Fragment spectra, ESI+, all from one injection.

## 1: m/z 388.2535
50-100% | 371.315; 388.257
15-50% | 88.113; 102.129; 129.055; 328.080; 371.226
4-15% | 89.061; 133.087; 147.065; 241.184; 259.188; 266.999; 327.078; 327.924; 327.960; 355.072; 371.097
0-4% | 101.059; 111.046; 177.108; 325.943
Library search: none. No formula scored well. Precursor loses NH3 to 371.226. Small ions: 102.129 C6H16N+, 89.061 C4H9O2+, 88.113 C5H14N+. Elutes at 684 s.

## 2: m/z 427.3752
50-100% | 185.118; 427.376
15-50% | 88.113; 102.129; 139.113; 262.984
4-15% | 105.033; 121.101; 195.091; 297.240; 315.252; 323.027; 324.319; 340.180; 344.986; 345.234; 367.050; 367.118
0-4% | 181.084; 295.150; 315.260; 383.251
Ion C26H51O4+, likely [M+H]+ of C26H50O4; structure open. Class: Fatty Acyls. Estimated probability 0.94. Elutes at 712 s.
Annotated peaks: 105.033 C7H5O+; 121.101 C9H13+; 139.113 C9H15O+; 185.118 C10H17O3+; 297.240 C18H33O3+; 315.252 C18H35O4+; 427.376 C26H51O4+ (precursor)
Structure candidates for C26H50O4 [M+H]+, most likely first: Dioctyl sebacate, CCCCCCCCOC(=O)CCCCCCCCC(=O)OCCCCCCCC: 0.30; bis (2ethylhexyl) sebacate, CCCCC(CC)COC(=O)CCCCCCCCC(=O)OCC(CC)CCCC: 0.13; bis(6-methylheptyl) decanedioate, CC(C)CCCCCOC(=O)CCCCCCCCC(=O)OCCCCCC(C)C: 0.03; not listed: 0.54

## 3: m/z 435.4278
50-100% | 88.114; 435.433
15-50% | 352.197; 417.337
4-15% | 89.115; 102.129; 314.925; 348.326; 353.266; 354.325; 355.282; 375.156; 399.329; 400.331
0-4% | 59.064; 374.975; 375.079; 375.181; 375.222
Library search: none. Candidate ion formulas, none certain: C28H55N2O+ 0.14. Small ions: 102.129 C6H16N+, 88.114 C5H14N+. Elutes at 726 s.

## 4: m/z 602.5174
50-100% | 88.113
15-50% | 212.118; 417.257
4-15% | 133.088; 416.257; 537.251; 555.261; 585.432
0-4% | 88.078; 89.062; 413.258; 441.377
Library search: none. Candidate ion formulas, none certain: C38H68NO4+ 0.09. Small ions: 88.113 C5H14N+. Elutes at 759 s.

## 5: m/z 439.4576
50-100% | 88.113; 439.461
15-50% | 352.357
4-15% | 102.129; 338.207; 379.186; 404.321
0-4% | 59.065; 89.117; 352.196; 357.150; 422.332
Best ion formula, uncertain: C28H59N2O+. A better scan would help confirm this. Estimated probability 0.69. Elutes at 822 s.
Annotated peaks: 88.113 C5H14N+; 102.129 C6H16N+; 352.357 C23H46NO+ loss of C5H13N; 439.461 C28H59N2O+ (precursor)

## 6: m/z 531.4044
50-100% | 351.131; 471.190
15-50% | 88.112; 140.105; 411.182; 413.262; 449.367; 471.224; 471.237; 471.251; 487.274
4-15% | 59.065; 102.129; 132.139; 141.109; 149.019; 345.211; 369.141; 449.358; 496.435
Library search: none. No formula scored well. Small ions: 132.139 C7H18NO+, 102.129 C6H16N+, 88.112 C5H14N+. Elutes at 878 s.

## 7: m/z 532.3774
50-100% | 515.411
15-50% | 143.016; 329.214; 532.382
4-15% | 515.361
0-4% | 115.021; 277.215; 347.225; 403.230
Best ion formula, uncertain: C28H54NO8+. Elutes at 896 s.

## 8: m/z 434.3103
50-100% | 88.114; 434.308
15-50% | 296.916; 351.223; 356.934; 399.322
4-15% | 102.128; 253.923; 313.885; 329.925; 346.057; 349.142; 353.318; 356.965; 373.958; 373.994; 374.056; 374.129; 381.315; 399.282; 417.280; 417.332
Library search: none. No formula scored well. Small ions: 102.128 C6H16N+, 88.114 C5H14N+. Elutes at 897 s.

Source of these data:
Species: Rattus norvegicus
Method: RP LC-QTOF
Material: lipid standards
Study: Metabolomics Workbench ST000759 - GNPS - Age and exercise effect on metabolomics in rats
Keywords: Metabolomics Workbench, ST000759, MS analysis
